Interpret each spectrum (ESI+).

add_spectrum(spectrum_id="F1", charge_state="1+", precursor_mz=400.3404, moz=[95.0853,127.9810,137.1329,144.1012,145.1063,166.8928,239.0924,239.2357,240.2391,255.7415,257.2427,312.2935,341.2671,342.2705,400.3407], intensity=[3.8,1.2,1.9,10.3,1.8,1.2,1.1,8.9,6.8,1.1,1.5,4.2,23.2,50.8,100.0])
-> Tentative composition C23H46NO4+. A better scan would help confirm this. RT = 1028 s

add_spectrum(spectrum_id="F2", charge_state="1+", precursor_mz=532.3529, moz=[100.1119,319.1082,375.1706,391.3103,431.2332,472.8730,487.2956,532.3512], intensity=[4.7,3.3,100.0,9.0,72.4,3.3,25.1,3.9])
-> Mass differences fit C2H7N to 487.2956. Formula candidates: C31H51NO4P+ 0.23. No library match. RT = 1007 s

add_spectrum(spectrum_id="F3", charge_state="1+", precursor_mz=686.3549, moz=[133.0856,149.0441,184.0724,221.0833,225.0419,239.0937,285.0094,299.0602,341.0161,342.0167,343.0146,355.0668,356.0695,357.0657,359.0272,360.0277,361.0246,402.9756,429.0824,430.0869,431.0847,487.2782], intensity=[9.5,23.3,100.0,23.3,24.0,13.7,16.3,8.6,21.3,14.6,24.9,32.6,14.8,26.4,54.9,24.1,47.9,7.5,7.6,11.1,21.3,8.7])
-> Fragments with one fitting formula: 133.0856 C6H13O3+. No confident formula. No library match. RT = 1230 s

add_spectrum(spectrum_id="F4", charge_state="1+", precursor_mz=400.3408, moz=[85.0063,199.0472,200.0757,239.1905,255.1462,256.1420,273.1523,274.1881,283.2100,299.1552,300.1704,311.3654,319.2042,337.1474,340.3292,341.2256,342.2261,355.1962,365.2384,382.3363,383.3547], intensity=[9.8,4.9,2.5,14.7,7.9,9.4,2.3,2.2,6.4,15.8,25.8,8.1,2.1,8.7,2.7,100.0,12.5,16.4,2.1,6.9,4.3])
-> Tentative composition C23H46NO4+. Much of the strong signal is not assigned to this ion. RT = 1047 s

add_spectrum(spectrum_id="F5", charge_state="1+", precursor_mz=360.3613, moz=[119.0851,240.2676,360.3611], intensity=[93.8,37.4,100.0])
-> Tentatively (4-ethylphenyl)methyl-dimethyl-tetradecylazanium, CCCCCCCCCCCCCC[N+](C)(C)Cc1ccc(CC)cc1 or a related isomer (C25H46N, [M]+). Likely class: Benzene and substituted derivatives. Estimated probability 0.52. RT = 1084 s.
Peak assignments: 360.3611: C25H46N+ (precursor) | 240.2676: C16H34N+ (C9H12 lost) | 119.0851: C9H11+
Structure candidates for C25H46N [M]+, most likely first: 37% (4-ethylphenyl)methyl-dimethyl-tetradecylazanium, CCCCCCCCCCCCCC[N+](C)(C)Cc1ccc(CC)cc1 | 63% something else

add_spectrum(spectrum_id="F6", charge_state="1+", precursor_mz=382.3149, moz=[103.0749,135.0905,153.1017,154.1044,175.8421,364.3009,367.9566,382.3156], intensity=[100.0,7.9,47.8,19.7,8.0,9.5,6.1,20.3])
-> Formula candidates: C20H40N5O2+ 0.62. The first would be C20H39N5O2 as [M+H]+. Assuming C20H40N5O2+: fragments: 153.1017 C8H13N2O+, 135.0905 C8H11N2+, 103.0749 C5H11O2+. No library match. RT = 1134 s

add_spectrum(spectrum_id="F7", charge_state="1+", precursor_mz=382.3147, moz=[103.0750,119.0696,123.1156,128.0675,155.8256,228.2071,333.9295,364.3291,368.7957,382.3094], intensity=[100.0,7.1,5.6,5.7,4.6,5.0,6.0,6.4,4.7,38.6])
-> Fragments with one fitting formula: 123.1156 C9H15+, 119.0696 C5H11O3+, 103.0750 C5H11O2+. No confident formula. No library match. RT = 1239 s

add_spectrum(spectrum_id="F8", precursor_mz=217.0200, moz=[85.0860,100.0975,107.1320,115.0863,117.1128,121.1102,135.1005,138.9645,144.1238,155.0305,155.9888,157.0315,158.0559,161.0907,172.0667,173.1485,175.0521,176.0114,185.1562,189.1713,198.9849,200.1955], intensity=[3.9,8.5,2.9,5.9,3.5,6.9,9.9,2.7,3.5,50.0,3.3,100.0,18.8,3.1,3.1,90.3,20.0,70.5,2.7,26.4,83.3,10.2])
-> No confident formula. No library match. RT = 1001 s

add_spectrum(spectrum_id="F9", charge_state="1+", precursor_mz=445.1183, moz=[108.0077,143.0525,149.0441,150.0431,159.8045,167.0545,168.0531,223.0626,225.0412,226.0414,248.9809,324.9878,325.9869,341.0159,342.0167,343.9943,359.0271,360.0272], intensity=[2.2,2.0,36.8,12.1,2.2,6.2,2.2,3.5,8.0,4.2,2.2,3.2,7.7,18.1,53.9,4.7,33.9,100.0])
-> Likely siloxane background ion. A better scan would help confirm this. Estimated probability 0.93. RT = 1058 s

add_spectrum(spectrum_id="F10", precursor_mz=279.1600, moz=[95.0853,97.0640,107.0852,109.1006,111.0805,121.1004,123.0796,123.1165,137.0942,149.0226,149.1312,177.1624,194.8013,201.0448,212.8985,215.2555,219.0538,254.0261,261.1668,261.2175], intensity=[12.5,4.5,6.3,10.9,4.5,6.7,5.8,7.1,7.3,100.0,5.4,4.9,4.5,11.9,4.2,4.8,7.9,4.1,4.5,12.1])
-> Fragments with one fitting formula: 149.1312 C11H17+, 123.1165 C9H15+, 121.1004 C9H13+, 109.1006 C8H13+, 107.0852 C8H11+, 95.0853 C7H11+. Formula candidates: C13H27O4S+ 0.24. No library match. RT = 1002 s

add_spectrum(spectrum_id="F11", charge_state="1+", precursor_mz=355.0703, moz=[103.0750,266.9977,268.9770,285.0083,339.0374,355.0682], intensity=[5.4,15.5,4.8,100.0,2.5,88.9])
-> Likely siloxane background ion. Estimated probability 0.95. RT = 1052 s

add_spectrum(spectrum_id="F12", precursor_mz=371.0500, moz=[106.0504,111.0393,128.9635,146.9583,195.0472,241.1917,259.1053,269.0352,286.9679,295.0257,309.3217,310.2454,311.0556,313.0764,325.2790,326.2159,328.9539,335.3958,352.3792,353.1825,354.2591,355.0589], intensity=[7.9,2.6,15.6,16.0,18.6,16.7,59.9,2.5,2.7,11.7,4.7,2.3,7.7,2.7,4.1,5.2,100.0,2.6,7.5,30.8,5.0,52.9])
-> Likely metal adduct ion. A better scan would help confirm this. Estimated probability 0.54. RT = 1221 s

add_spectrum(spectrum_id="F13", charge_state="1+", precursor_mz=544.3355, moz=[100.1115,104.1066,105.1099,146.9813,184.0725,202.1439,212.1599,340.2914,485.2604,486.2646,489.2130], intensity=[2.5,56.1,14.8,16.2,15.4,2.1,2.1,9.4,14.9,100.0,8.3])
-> Composition C26H52NNaO7P+; not identified further. Much of the strong signal is not assigned to this ion. RT = 1001 s

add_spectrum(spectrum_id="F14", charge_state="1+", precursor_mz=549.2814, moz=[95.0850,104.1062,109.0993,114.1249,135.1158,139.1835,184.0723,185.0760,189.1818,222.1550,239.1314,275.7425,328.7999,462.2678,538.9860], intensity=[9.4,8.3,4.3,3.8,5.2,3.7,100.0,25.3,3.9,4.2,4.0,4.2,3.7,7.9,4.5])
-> Fragments with one fitting formula: 135.1158 C10H15+, 104.1062 C5H14NO+, 95.0850 C7H11+. No confident formula. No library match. RT = 1019 s

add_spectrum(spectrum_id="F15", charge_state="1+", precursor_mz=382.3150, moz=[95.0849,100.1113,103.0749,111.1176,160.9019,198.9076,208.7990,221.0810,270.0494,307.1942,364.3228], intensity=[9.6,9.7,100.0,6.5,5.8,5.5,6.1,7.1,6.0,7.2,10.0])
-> Fragments with one fitting formula: 100.1113 C6H14N+, 95.0849 C7H11+. No confident formula. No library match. RT = 1036 s

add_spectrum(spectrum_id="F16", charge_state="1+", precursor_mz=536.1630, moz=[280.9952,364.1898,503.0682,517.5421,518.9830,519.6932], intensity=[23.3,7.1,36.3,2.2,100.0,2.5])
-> Likely siloxane background ion. A better scan would help confirm this. Estimated probability 0.93. RT = 1163 s

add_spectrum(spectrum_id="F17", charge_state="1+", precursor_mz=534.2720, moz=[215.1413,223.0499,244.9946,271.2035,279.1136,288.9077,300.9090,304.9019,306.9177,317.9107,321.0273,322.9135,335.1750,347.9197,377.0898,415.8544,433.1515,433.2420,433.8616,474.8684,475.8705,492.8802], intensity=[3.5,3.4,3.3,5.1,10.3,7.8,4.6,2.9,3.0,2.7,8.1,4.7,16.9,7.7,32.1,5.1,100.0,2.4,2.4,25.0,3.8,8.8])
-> Formula candidates: C29H41KN3O4+ 0.57. The first would be C29H41N3O4 as [M+K]+. Assuming C29H41KN3O4+: fragments: 433.1515 C23H26KN2O4+, 377.0898 C19H18KN2O4+, 321.0273 C15H10KN2O4+, 279.1136 C17H20KO+. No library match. RT = 1043 s

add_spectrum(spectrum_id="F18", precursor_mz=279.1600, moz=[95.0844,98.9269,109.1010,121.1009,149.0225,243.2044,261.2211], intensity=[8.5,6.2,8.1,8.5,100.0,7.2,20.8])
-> Fragments with one fitting formula: 121.1009 C9H13+, 109.1010 C8H13+, 95.0844 C7H11+. Formula candidates: C13H27O4S+ 0.38. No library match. RT = 1086 s

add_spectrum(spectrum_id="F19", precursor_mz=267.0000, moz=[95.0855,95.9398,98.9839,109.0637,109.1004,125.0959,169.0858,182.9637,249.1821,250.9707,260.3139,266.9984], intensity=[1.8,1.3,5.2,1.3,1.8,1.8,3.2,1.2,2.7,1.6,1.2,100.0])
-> No confident formula. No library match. RT = 1062 s

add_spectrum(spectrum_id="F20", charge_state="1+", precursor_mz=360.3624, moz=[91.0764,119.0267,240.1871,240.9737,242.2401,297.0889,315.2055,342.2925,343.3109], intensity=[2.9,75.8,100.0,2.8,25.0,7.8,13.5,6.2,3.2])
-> Composition C25H46N+; not identified further. A better scan would help confirm this. Much of the strong signal is not assigned to this ion. RT = 1153 s

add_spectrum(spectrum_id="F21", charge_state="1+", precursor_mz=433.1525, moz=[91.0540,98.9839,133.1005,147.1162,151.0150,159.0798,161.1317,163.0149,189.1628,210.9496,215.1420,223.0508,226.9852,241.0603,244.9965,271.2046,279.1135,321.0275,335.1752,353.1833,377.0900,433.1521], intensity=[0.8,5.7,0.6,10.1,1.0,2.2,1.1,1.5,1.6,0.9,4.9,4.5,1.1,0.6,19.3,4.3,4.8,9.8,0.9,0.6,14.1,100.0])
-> Mass differences fit C4H8 to 377.0900. Fragments with one fitting formula: 161.1317 C12H17+, 147.1162 C11H15+. No confident formula. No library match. RT = 1041 s

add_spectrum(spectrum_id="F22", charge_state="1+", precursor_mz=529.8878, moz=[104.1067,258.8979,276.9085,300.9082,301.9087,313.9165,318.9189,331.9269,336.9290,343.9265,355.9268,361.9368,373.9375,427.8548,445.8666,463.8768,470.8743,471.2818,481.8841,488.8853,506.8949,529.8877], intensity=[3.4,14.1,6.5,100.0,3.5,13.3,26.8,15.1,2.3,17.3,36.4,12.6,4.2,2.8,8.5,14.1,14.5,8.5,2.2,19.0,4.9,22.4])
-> Likely inorganic or metal-containing ion. Estimated probability 0.80. RT = 1163 s

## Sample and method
Organism or sample type: Mus musculus
Mass spectrometer: LTQ Orbitrap Velos
Sample metadata: time: 1 days; material: lung; method: lipidomics LC-MS/MS positive mode, LTQ Orbitrap Velos
Project: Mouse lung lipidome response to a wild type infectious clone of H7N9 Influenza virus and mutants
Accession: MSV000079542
